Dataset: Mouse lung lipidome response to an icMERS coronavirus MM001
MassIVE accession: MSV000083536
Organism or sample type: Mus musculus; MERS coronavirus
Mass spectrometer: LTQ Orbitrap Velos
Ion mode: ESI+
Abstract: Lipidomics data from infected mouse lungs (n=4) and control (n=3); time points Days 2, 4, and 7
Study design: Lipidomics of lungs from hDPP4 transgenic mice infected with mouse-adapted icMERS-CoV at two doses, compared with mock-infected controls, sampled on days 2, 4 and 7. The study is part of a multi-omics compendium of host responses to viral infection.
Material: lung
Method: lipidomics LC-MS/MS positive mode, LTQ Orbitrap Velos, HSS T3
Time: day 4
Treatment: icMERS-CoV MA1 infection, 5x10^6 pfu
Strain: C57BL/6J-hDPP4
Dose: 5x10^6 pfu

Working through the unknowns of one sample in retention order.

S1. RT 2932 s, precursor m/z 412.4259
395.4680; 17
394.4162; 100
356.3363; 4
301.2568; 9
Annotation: Losses from the precursor: H2O to 394.4162. Tentative formulas, best first: C25H54N3O+, score 0.16. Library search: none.

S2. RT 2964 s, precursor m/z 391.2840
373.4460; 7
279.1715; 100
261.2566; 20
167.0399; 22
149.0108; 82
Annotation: Ion formula probably C24H39O4+. A better scan would help confirm this. Some main peaks are unassigned, so the spectrum may be mixed.

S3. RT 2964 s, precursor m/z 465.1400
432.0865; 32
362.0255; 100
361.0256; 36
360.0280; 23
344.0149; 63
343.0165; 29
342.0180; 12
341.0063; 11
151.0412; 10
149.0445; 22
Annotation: No formula scored well. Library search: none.

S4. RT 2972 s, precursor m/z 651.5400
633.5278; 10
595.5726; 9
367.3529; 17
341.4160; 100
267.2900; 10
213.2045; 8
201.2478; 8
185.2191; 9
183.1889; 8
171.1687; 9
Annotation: Losses from the precursor: H2O to 633.5278. No formula scored well. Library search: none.

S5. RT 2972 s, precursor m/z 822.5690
627.5336; 71 [C41H71O4+ (loss of C5H10NO5P)]
361.2737; 16 [C23H37O3+]
341.3050; 100 [C21H41O3+]
270.0733; 13 [C8H17NO7P+]
203.1790; 16 [C15H23+]
196.0366; 10 [C5H11NO5P+]
184.0731; 35 [C5H15NO4P+]
119.0855; 10 [C9H11+]
98.0601; 27 [C5H8NO+]
95.0856; 13 [C7H11+]
Annotation: Likely the lipid PS O-40:6 (C46H80NO9P, [M+H]+). Confidence 0.81.

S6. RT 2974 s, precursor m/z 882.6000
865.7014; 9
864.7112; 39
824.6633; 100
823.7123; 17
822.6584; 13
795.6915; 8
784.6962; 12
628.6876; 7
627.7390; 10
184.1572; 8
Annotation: Ion formula probably C52H85NO8P+. Some main peaks are unassigned, so the spectrum may be mixed.

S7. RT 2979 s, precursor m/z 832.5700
814.6791; 11
647.7394; 7
355.1431; 8 [C21H24O3P+]
186.0432; 8
185.0197; 25 [C4H10O6P+]
184.0745; 100
Annotation: Ion formula probably C44H83NO11P+. Confidence 0.66.
Possible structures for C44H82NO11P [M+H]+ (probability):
- p-isopgf2-pc, CCCCCCCCCCCCCCCC(=O)OCC(COP(=O)([O-])OCC[N+](C)(C)C)OC(=O)CCCC=CCC1C(O)CC(O)C1C=CC(O)CCCCC (26%)
- CCCCCCCCCCCCCCCCOCC(COP(=O)([O-])OCC[N+](C)(C)C)OC(=O)CCCC=CCC1C2CC(OO2)C1C=CC(CCCCC)OO (4%)
- none of these (70%)

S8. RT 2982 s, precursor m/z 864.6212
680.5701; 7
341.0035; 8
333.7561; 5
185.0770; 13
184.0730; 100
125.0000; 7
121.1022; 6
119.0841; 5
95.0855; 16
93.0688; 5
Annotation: Low-mass fragments fit 121.1022 C9H13+, 95.0855 C7H11+. No formula scored well. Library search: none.

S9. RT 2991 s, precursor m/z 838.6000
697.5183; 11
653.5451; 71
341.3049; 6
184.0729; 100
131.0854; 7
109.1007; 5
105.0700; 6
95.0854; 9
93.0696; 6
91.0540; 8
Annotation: Low-mass fragments fit 131.0854 C10H11+, 109.1007 C8H13+, 105.0700 C8H9+, 95.0854 C7H11+, 93.0696 C7H9+, 91.0540 C7H7+. No formula scored well. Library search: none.

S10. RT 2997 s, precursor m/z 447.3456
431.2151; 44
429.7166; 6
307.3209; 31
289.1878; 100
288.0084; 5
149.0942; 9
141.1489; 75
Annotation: Ion formula probably C28H47O4+. Some main peaks are unassigned, so the spectrum may be mixed.

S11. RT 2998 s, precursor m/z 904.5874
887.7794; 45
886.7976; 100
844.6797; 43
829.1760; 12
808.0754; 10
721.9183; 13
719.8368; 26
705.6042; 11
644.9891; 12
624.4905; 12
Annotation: Ion formula probably C47H87NO13P+. Some main peaks are unassigned, so the spectrum may be mixed.

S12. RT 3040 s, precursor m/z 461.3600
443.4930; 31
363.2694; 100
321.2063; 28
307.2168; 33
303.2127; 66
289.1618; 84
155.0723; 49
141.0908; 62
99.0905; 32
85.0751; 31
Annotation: Low-mass fragments fit 99.0905 C5H11N2+, 85.0751 C4H9N2+. No formula scored well. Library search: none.

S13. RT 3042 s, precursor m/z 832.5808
814.7134; 16
647.7095; 4
444.3874; 9
389.4395; 6
355.1444; 6 [C21H24O3P+]
184.1109; 100
Annotation: A weak lead: PC 40:7, C48H82NO8P, [M+H]+. A better scan would help confirm this. Confidence 0.59.

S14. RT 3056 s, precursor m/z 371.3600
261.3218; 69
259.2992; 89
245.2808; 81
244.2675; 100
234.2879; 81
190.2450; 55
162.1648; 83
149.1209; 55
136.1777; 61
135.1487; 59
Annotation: No formula scored well. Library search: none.

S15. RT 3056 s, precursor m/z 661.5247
520.5081; 69 [C34H66NO2+ (loss of C2H8NO4P)]
502.4973; 100 [C34H64NO+ (loss of C2H10NO5P)]
280.2632; 23 [C18H34NO+]
264.2684; 60 [C18H34N+]
Annotation: Likely the lipid PE-Cer 34:1;O2 (C36H73N2O6P, [M+H]+). Confidence 0.83.
